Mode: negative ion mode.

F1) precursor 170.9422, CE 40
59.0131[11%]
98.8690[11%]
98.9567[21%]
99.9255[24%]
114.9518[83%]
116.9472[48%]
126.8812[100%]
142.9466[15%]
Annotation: Likely inorganic or metal-containing ion. The spectrum may be mixed. Eluted at 0.1 min.

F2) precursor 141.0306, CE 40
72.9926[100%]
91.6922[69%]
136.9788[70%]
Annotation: Ion formula probably C5H5N2O3-. Another ion of the same compound would help confirm this. Much of the strong signal is not assigned to this ion. The spectrum may be mixed. Eluted at 0.2 min.

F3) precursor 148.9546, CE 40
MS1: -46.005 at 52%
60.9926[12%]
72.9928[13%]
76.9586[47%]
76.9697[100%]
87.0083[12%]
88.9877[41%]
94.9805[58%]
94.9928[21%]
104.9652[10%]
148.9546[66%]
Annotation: Likely inorganic or metal-containing ion. Eluted at 0.3 min.

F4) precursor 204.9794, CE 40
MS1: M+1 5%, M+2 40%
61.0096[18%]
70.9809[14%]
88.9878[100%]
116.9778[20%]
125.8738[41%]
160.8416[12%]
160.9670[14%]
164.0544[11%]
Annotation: Likely inorganic or metal-containing ion. Eluted at 0.4 min.

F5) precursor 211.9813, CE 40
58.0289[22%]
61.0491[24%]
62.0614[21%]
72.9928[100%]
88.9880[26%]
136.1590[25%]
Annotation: No confident match or formula. Eluted at 0.4 min.

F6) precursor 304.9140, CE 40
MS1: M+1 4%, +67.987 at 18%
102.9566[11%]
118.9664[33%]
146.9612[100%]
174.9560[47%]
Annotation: Likely inorganic or metal-containing ion. Eluted at 0.6 min.

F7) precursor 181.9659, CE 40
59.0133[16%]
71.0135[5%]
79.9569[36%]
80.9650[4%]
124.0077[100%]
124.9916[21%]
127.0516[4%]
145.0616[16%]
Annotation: Not annotated. Eluted at 0.8 min.

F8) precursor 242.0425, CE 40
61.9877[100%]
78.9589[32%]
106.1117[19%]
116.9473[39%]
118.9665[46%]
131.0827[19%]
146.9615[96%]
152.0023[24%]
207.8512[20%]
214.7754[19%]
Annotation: Likely inorganic or metal-containing ion. Eluted at 0.9 min.

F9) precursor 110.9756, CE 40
79.9569[22%]
80.9650[3%] HO3S- loss of CH2O
95.9519[5%]
110.9756[100%] CH3O4S- (precursor)
Annotation: Likely Methyl bisulfate, COS(=O)(=O)O (CH4O4S, [M-H]-). The spectrum may be mixed. Eluted at 0.9 min.
Ranked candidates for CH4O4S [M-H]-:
0.81 Methyl bisulfate, COS(=O)(=O)O
0.19 something else

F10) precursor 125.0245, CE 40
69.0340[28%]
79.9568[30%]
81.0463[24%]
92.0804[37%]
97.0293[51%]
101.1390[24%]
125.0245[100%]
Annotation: Ion C6H5O3-, likely [M-H]- of C6H6O3; structure open. Eluted at 0.9 min.

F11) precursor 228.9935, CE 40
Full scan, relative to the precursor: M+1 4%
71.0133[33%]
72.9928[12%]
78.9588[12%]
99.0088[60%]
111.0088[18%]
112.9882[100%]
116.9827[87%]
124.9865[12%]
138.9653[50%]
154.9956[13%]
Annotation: Formula candidates: C5H10O6PS- 0.10. Eluted at 1.0 min.

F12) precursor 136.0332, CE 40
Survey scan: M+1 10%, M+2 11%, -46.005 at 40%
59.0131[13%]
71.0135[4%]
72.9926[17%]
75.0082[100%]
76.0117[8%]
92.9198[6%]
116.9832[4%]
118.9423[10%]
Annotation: The ion is C4H7O5-. Likely class: Organooxygen compounds. What was isolated is the M+1 isotope of that ion. Eluted at 1.0 min.

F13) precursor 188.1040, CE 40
79.9573[23%]
90.9486[24%]
103.9204[24%]
108.0455[35%] C6H6NO- loss of CH8N2O2
119.0350[26%]
127.0515[24%] C5H7N2O2- loss of C2H7NO
131.0827[57%] C5H11N2O2- loss of C2H3NO
144.9232[51%]
145.0616[93%] C5H9N2O3- loss of C2H5N
145.0982[100%] C6H13N2O2- loss of HNCO
Annotation: Ion C7H14N3O3-, likely [M-H]- of C7H15N3O3; structure open. Likely class: Carboxylic acids and derivatives. The spectrum may be mixed. Eluted at 1.0 min.

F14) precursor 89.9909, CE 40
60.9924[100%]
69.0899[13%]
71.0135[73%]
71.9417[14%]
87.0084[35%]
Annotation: No annotation. The spectrum may be mixed. Eluted at 1.2 min.

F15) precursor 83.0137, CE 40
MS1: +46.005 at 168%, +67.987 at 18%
55.0181[100%] C3H3O- loss of CO
66.9585[22%]
Annotation: Ion formula probably C4H3O2-. Another ion of the same compound would help confirm this. Eluted at 1.2 min.

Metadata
Organism or sample type: Canis lupus familiaris
Instrument: Thermo Q Exactive Orbitrap
Material: serum
Sample: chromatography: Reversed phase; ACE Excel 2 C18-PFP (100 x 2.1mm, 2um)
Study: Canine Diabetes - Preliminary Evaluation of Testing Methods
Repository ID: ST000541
